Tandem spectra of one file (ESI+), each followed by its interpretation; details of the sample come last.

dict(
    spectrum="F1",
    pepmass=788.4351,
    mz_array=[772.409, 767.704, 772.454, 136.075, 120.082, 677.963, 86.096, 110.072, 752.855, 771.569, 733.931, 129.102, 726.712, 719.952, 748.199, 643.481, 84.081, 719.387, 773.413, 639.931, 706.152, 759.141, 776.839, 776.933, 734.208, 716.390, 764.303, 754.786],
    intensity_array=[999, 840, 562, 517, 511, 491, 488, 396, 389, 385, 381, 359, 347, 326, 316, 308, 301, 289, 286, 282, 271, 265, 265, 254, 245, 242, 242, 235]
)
Unassigned. The spectrum may be mixed. Retention 7.9 min. CE 15.

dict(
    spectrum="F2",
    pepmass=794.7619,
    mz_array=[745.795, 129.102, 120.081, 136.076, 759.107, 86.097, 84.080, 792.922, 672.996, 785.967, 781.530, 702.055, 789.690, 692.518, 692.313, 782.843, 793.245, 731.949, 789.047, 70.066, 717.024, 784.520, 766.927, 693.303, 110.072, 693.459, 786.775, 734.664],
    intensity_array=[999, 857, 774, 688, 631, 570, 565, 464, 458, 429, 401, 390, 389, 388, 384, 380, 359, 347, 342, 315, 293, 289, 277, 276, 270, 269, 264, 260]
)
No confident match or formula. The spectrum may be mixed. Retention 7.9 min. CE 15.

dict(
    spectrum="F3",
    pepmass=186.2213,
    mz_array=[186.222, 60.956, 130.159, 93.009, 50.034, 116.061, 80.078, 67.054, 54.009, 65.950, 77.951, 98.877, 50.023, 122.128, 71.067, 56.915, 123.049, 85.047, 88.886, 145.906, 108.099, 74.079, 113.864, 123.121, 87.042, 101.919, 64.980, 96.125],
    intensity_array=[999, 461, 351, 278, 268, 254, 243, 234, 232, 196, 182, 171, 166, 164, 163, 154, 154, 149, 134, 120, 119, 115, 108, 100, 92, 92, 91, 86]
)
Ion formula probably C12H28N+. Much of the strong signal is not assigned to this ion. Retention 7.9 min. CE 15.

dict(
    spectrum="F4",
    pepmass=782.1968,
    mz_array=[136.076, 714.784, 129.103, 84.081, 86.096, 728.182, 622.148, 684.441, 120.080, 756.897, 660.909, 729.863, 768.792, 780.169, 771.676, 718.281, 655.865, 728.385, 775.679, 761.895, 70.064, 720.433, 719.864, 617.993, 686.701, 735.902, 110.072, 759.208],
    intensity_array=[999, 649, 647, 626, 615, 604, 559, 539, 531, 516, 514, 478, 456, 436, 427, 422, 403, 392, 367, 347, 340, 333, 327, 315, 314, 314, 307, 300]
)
Not annotated. The spectrum may be mixed. Retention 7.9 min. CE 15.

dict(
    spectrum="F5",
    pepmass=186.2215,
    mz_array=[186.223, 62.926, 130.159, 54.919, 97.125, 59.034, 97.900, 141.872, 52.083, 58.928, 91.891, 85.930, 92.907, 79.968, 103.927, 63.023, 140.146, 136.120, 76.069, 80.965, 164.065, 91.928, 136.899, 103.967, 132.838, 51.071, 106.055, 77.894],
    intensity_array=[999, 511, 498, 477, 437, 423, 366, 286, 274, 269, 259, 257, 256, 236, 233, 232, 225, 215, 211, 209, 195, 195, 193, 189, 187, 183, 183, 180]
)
Ion formula probably C12H28N+. Much of the strong signal is not assigned to this ion. Retention 7.9 min. CE 15.

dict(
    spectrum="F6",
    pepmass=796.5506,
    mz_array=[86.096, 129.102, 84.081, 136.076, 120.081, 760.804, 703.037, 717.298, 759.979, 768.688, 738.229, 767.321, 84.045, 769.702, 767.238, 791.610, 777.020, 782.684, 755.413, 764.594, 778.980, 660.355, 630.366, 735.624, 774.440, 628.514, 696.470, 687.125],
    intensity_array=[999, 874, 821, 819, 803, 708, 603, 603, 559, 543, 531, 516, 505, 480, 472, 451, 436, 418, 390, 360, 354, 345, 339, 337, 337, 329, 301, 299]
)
Unknown. The spectrum may be mixed. Retention 8.0 min. CE 15.

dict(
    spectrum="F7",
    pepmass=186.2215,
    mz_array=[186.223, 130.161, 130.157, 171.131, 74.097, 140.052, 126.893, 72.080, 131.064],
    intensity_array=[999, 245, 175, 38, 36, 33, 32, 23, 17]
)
Ion formula C12H28N+; adduct and structure open. Retention 8.0 min. CE 15.

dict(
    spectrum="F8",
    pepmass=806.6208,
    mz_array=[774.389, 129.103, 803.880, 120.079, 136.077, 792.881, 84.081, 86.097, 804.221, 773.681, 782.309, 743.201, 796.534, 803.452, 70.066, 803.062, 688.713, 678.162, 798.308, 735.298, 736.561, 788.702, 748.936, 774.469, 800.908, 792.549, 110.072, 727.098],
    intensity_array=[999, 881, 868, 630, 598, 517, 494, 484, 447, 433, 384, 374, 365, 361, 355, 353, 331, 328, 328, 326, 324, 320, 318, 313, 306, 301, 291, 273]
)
No annotation. The spectrum may be mixed. Retention 8.0 min. CE 15.

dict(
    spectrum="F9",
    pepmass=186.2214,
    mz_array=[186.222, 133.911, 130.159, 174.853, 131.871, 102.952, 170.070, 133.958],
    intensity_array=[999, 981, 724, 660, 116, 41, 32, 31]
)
Ion formula probably C12H28N+. Much of the strong signal is not assigned to this ion. Retention 8.0 min. CE 15.

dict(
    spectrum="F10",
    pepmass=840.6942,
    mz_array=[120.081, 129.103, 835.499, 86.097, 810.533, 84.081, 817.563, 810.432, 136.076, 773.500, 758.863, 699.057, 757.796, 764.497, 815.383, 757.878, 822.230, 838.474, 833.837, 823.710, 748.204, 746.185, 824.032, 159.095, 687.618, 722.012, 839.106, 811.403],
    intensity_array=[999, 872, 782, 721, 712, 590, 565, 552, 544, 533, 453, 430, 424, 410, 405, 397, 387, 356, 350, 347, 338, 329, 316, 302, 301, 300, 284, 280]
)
Not annotated. The spectrum may be mixed. Retention 8.0 min. CE 15.

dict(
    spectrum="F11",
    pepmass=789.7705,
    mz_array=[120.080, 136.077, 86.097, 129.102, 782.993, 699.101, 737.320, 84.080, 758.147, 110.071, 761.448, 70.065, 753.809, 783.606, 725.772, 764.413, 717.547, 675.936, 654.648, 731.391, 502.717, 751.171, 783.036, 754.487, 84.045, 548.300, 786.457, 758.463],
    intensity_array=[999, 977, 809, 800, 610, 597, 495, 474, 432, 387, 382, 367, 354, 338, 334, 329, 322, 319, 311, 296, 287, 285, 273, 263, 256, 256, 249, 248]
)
Unknown. The spectrum may be mixed. Retention 8.1 min. CE 15.

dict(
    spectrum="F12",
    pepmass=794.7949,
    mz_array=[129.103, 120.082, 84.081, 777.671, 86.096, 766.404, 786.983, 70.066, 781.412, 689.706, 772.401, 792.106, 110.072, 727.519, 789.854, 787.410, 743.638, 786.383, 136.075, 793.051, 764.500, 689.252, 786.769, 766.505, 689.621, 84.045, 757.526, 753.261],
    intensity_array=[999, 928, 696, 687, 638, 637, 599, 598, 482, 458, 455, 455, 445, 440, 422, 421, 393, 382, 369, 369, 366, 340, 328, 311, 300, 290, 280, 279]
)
No confident match or formula. The spectrum may be mixed. Retention 8.2 min. CE 15.

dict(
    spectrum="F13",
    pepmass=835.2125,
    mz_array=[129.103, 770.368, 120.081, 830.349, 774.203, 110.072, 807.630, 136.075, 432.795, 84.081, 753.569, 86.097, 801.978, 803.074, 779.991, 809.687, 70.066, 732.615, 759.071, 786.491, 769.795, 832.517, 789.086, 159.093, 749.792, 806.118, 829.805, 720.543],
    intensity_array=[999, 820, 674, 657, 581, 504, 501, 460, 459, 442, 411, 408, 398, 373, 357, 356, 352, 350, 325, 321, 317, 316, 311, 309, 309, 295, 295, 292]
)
Not annotated. The spectrum may be mixed. Retention 8.2 min. CE 15.

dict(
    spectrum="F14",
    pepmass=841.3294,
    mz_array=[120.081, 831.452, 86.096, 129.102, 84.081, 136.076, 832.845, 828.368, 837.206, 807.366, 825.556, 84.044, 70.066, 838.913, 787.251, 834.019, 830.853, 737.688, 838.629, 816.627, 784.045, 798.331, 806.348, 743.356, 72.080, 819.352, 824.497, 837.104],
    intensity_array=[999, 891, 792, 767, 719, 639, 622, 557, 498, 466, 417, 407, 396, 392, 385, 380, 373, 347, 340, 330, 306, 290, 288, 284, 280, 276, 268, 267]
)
No annotation. The spectrum may be mixed. Retention 8.2 min. CE 15.

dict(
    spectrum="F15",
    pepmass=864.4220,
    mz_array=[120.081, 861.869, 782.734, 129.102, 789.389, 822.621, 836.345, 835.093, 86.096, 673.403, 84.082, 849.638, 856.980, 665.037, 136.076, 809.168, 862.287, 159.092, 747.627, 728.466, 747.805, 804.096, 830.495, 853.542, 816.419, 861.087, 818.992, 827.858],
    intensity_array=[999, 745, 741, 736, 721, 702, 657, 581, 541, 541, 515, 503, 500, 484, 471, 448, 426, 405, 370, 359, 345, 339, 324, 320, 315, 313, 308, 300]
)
Mass differences fit CH4S to 816.419, C2H5NO2 to 789.389. The spectrum may be mixed. Retention 8.3 min. CE 15.

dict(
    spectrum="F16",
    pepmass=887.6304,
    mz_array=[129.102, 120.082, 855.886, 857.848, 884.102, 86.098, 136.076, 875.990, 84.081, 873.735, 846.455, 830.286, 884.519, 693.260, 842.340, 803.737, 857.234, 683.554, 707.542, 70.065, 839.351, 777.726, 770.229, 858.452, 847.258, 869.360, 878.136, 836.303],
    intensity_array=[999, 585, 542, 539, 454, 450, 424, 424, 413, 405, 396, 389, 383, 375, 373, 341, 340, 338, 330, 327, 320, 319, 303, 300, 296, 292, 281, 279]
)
Not annotated. The spectrum may be mixed. Retention 8.3 min. CE 15.

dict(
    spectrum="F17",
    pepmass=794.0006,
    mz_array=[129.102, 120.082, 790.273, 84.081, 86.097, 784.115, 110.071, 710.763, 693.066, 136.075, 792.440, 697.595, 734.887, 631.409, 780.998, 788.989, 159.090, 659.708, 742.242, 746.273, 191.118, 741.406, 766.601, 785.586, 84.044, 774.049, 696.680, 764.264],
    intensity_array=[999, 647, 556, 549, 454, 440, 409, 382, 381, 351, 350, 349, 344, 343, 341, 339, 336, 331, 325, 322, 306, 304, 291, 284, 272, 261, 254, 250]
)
Not annotated. The spectrum may be mixed. Retention 8.4 min. CE 15.

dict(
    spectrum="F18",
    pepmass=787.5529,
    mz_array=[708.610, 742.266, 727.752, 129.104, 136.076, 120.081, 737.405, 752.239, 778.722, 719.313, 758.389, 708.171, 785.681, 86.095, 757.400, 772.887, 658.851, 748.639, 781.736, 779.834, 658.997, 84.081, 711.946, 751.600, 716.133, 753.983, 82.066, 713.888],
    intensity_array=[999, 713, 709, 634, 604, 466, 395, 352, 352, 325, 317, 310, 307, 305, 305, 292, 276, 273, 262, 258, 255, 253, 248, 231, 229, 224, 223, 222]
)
No annotation. The spectrum may be mixed. Retention 8.4 min. CE 15.

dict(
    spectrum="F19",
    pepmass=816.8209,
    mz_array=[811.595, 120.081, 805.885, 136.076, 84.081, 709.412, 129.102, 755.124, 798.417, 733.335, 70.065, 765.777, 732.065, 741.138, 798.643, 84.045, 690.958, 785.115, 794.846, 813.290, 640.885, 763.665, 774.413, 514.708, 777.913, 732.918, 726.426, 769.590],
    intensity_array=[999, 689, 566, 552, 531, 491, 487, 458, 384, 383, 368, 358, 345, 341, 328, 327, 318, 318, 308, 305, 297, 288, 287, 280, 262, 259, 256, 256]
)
Not annotated. The spectrum may be mixed. Retention 8.4 min. CE 15.

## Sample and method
Mass spectrometer: Waters SYNAPT G2-S
